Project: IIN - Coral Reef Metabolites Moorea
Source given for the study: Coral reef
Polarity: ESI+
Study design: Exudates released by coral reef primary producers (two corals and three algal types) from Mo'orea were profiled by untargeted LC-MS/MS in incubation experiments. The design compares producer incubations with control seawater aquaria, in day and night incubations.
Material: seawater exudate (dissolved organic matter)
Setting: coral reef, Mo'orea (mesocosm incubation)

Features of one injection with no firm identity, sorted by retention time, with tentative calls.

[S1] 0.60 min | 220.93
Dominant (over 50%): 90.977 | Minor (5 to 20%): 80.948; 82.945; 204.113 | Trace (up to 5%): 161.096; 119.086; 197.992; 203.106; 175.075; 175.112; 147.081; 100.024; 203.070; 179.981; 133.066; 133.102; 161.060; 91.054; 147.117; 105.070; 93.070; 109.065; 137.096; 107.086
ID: Likely inorganic or metal-containing ion.

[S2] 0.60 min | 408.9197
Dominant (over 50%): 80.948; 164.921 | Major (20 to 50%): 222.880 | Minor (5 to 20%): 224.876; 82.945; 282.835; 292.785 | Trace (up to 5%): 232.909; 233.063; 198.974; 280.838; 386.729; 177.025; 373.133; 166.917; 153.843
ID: Likely inorganic or metal-containing ion.

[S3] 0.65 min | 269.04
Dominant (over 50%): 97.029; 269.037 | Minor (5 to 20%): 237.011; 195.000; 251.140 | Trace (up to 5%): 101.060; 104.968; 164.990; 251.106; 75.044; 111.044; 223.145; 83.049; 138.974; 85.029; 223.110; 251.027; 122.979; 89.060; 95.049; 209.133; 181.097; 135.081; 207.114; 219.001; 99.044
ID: Small ions: 97.029 C5H5O2+. No formula scored well. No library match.

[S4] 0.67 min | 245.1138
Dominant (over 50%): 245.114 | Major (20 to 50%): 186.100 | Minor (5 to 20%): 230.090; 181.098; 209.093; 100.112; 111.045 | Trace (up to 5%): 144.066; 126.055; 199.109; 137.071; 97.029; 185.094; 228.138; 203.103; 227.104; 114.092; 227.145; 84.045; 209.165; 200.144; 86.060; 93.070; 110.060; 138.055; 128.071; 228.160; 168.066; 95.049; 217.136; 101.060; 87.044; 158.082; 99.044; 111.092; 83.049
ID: Small ions: 168.066 C8H10NO3+, 144.066 C6H10NO3+, 138.055 C7H8NO2+, 137.071 C7H9N2O+, 128.071 C6H10NO2+, 126.055 C6H8NO2+, 114.092 C6H12NO+, 111.045 C6H7O2+, 110.060 C6H8NO+, 101.060 C5H9O2+, 100.112 C6H14N+, 97.029 C5H5O2+, 95.049 C6H7O+, 93.070 C7H9+, 87.044 C4H7O2+, 86.060 C4H8NO+, 84.045 C4H6NO+. No formula scored well. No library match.

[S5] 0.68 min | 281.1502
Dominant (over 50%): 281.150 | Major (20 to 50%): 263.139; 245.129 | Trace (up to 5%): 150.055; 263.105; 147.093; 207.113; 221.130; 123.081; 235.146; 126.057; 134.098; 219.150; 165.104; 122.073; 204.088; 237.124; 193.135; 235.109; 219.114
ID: No formula scored well. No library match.

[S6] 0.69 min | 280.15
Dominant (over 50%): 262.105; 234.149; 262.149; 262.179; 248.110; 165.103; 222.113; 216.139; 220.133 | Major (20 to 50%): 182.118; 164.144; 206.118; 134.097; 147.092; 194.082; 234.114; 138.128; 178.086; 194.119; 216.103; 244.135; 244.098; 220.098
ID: Small ions: 165.103 C9H13N2O+, 164.144 C11H18N+, 147.092 C9H11N2+, 138.128 C9H16N+, 134.097 C9H12N+. No formula scored well. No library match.

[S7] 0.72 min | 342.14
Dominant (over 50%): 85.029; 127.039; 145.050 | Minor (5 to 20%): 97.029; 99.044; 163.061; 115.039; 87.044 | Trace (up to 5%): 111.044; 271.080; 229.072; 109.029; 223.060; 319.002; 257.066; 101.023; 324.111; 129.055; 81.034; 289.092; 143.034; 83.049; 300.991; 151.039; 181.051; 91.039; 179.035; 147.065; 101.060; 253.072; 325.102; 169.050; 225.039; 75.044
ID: Small ions: 145.050 C6H9O4+, 127.039 C6H7O3+, 115.039 C5H7O3+, 99.044 C5H7O2+, 97.029 C5H5O2+, 87.044 C4H7O2+, 85.029 C4H5O2+. No formula scored well. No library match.

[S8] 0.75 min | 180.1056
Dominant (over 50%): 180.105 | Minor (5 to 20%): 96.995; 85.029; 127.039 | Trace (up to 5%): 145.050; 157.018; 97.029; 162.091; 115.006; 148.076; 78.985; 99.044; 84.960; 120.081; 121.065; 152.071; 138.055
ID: No formula scored well. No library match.

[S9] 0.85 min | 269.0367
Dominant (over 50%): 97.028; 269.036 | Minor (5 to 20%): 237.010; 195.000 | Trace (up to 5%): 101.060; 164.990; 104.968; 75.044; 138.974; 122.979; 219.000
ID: No formula scored well. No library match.

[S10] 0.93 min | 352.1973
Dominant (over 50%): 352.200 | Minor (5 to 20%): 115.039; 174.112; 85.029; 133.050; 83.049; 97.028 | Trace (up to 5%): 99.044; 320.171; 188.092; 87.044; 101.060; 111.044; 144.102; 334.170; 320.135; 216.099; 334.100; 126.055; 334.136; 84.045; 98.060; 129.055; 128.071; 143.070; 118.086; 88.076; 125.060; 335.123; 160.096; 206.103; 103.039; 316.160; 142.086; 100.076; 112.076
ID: Small ions: 174.112 C8H16NO3+, 144.102 C7H14NO2+, 143.070 C7H11O3+, 142.086 C7H12NO2+, 133.050 C5H9O4+, 129.055 C6H9O3+, 128.071 C6H10NO2+, 126.055 C6H8NO2+, 125.060 C7H9O2+, 118.086 C5H12NO2+, 115.039 C5H7O3+, 112.076 C6H10NO+, 111.044 C6H7O2+, 103.039 C4H7O3+, 101.060 C5H9O2+, 100.076 C5H10NO+, 99.044 C5H7O2+, 98.060 C5H8NO+, 97.028 C5H5O2+, 88.076 C4H10NO+, 87.044 C4H7O2+, 85.029 C4H5O2+, 84.045 C4H6NO+, 83.049 C5H7O+. No formula scored well. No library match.

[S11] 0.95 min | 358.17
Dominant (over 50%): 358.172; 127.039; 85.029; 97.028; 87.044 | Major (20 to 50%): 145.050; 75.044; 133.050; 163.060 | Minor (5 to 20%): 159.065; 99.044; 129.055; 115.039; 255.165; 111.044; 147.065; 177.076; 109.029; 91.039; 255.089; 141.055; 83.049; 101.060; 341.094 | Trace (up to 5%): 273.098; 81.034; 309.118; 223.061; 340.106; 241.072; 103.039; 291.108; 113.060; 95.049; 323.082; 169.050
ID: Small ions: 163.060 C6H11O5+, 159.065 C7H11O4+, 145.050 C6H9O4+, 141.055 C7H9O3+, 133.050 C5H9O4+, 129.055 C6H9O3+, 127.039 C6H7O3+, 115.039 C5H7O3+, 111.044 C6H7O2+, 109.029 C6H5O2+, 101.060 C5H9O2+, 99.044 C5H7O2+, 97.028 C5H5O2+, 91.039 C3H7O3+, 87.044 C4H7O2+, 85.029 C4H5O2+, 83.049 C5H7O+, 75.044 C3H7O2+. Possible markers: 163.060 (hexose oxonium). No formula scored well. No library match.

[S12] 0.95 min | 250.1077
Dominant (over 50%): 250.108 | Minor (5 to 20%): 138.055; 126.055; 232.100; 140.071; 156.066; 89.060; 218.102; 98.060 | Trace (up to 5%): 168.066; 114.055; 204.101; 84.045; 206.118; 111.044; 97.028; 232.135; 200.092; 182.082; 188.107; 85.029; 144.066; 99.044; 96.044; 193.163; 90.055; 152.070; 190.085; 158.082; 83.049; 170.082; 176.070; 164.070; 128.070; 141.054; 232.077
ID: Small ions: 170.082 C8H12NO3+, 168.066 C8H10NO3+, 156.066 C7H10NO3+, 144.066 C6H10NO3+, 141.054 C7H9O3+, 140.071 C7H10NO2+, 138.055 C7H8NO2+, 128.070 C6H10NO2+, 126.055 C6H8NO2+, 114.055 C5H8NO2+, 111.044 C6H7O2+, 99.044 C5H7O2+, 98.060 C5H8NO+, 97.028 C5H5O2+, 96.044 C5H6NO+, 90.055 C3H8NO2+, 89.060 C4H9O2+, 85.029 C4H5O2+, 84.045 C4H6NO+, 83.049 C5H7O+. Possible markers: 89.060 (polyethylene glycol unit), 84.045 (glutamate or glutamine fragment). No formula scored well. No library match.

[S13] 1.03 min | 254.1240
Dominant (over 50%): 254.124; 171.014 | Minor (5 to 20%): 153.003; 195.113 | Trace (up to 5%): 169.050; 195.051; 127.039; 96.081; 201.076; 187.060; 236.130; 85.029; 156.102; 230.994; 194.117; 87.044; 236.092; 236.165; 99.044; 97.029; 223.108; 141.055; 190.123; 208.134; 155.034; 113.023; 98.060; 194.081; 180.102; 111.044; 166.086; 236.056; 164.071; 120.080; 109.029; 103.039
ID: No formula scored well. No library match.

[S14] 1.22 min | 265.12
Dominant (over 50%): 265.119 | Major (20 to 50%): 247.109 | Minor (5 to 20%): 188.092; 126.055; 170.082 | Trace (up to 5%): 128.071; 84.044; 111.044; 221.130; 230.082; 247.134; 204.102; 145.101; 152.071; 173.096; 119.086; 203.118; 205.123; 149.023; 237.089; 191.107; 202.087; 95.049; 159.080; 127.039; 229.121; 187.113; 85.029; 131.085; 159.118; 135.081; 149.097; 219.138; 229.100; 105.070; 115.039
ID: Small ions: 170.082 C8H12NO3+, 152.071 C8H10NO2+, 145.101 C11H13+, 128.071 C6H10NO2+, 126.055 C6H8NO2+, 119.086 C9H11+, 111.044 C6H7O2+, 84.044 C4H6NO+. No formula scored well. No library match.

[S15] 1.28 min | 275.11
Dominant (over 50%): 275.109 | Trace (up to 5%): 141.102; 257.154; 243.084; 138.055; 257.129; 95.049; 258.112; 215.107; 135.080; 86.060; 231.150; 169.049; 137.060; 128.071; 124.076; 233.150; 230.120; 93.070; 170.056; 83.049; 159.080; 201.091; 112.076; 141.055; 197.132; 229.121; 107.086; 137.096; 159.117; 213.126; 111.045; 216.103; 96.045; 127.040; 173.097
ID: Small ions: 170.056 C6H8N3O3+, 159.117 C12H15+, 141.102 C7H13N2O+, 138.055 C7H8NO2+, 137.096 C9H13O+, 137.060 C8H9O2+, 135.080 C9H11O+, 128.071 C6H10NO2+, 124.076 C7H10NO+, 112.076 C6H10NO+, 111.045 C6H7O2+, 107.086 C8H11+, 96.045 C5H6NO+, 95.049 C6H7O+, 93.070 C7H9+, 86.060 C4H8NO+, 83.049 C5H7O+. No formula scored well. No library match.
